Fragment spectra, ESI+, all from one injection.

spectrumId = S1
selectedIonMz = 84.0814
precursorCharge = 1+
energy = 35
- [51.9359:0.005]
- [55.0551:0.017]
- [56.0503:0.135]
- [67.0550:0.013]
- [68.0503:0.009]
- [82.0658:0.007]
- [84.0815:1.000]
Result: Mass differences fit C2H4 to 56.0503. Low-mass fragments fit 82.0658 C5H8N+, 68.0503 C4H6N+. Formula: undetermined. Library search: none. Elutes at 1003 s.

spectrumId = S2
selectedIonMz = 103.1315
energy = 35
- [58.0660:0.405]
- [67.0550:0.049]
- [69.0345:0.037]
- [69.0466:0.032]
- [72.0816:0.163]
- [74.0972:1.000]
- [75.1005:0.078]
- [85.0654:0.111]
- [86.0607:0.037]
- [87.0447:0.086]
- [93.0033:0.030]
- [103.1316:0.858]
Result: Tentatively Triethylamine, CCN(CC)CC (C6H15N, [M+H]+). The selected precursor is its M+1 isotope peak. (p = 0.57). Elutes at 1004 s.

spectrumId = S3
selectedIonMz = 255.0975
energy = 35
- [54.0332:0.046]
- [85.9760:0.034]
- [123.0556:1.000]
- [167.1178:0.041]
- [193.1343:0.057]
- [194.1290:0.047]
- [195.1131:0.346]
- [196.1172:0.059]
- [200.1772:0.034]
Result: [M]+ of C11H15N2O5, probably Nicotinamide riboside, NC(=O)c1ccc[n+](C2OC(CO)C(O)C2O)c1. (p = 0.80). Elutes at 1004 s.
Possible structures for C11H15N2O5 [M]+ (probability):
  Nicotinamide riboside, NC(=O)c1ccc[n+](C2OC(CO)C(O)C2O)c1: 80%
  something else: 20%
Peaks:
  167.1178 C9H15N2O+ loss of C2O4
  123.0556 C6H7N2O+
  54.0332 C3H4N+

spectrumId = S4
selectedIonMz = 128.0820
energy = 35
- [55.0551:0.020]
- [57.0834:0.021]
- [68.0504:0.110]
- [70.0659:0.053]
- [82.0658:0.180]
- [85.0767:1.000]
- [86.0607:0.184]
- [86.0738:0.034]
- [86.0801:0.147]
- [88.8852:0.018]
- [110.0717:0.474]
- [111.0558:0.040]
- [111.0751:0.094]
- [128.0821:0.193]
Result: Ion C5H10N3O+, likely [M+H]+ of C5H9N3O; structure open. (p = 0.75) The spectrum may be mixed. Elutes at 1004 s.
Possible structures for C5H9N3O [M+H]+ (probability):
  2-amino-6-methyl-1,4-dihydropyrimidin-4-ol, CC1=CC(O)N=C(N)N1: 7%
  3,3a,4,5,6,6a-hexahydro-1H-pyrrolo[2,3-d]imidazol-2-one, O=C1NC2CCNC2N1: 3%
  something else: 90%
Peaks:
  128.0821 precursor
  111.0558 C5H7N2O+ loss of NH3
  110.0717 C5H8N3+ loss of H2O
  86.0607 C4H8NO+ loss of CH2N2
  85.0767 C4H9N2+ loss of HNCO
  70.0659 C4H8N+ loss of CH2N2O
  68.0504 C4H6N+ loss of CH4N2O

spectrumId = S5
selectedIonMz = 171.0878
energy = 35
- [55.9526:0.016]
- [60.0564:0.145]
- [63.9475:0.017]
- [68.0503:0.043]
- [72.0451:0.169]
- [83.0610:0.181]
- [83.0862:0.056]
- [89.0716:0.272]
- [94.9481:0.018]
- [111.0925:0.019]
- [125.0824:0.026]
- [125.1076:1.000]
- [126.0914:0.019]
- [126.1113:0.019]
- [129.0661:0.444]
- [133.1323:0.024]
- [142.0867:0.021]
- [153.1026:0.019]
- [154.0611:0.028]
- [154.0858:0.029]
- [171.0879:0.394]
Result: Best ion formula, uncertain: C6H11N4O2+. (p = 0.83) The spectrum may be mixed. Elutes at 1005 s.
Peaks:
  171.0879 precursor
  129.0661 C5H9N2O2+ loss of CH2N2
  89.0716 C3H9N2O+ loss of C3H2N2O
  83.0610 C4H7N2+ loss of C2H4N2O2
  72.0451 C3H6NO+ loss of C3H5N3O
  68.0503 C4H6N+

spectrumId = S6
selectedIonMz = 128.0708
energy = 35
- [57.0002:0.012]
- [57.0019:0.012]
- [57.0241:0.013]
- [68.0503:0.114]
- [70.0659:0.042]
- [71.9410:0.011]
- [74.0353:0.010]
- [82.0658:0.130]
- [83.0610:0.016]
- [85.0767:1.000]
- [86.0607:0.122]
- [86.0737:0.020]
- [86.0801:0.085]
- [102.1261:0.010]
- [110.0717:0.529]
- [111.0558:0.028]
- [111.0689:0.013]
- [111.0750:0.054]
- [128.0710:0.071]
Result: Ion C6H10NO2+, likely [M+H]+ of C6H9NO2; structure open. Much of the strong signal is not assigned to this ion. The spectrum may be mixed. Elutes at 1005 s.

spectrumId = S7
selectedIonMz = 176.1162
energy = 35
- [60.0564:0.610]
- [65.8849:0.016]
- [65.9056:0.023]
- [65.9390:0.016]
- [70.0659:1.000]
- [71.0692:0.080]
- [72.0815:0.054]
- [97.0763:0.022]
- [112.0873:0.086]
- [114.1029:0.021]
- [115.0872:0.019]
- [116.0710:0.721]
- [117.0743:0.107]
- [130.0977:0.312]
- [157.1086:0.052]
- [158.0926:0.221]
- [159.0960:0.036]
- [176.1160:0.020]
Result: Low-mass fragments fit 130.0977 C5H12N3O+, 116.0710 C5H10NO2+, 112.0873 C5H10N3+, 72.0815 C4H10N+, 70.0659 C4H8N+. Possible markers: 70.0659 (proline immonium). Formula: undetermined. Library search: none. The spectrum may be mixed. Elutes at 1006 s.

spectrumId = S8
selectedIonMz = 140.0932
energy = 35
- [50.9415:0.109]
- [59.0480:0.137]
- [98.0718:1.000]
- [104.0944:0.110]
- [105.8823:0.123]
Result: Ion C5H10N5+, likely [M+H]+ of C5H9N5; structure open. (p = 0.86). Elutes at 1007 s.
Possible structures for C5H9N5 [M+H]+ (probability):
  5-amino-4-methylpyrazole-1-carboximidamide, Cc1cnn(C(=N)N)c1N: 6%
  (1-methyl-5,6-dihydro-2H-1,2,4-triazin-3-yl)cyanamide, CN1CCN=C(NC#N)N1: 3%
  1-(2-cyanopropan-2-ylimino)guanidine, CC(C)(C#N)N=NC(=N)N: 3%
  something else: 88%
Peaks:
  98.0718 C4H8N3+ loss of CH2N2

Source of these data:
Source: Bacteroides fragilis
Mass spectrometer: Thermo Q-Exactive HF
Material: microbial cells
Strain: ATCC 25285
Time: 24 h
Treatment: 13C-labelled inulin tracer
Method: HILIC-HRMS
Project: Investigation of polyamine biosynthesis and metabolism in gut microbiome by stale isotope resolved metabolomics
